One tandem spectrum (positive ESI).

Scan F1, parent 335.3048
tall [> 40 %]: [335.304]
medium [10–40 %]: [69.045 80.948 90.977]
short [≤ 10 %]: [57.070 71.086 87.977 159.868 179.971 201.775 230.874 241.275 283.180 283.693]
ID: Unassigned. Elutes at 5.3 min.

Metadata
Mass spectrometer: Q Exactive
This injection: run type: blank
Dataset: ONR MouseStudy
Tags: Sleep Disruption
Repository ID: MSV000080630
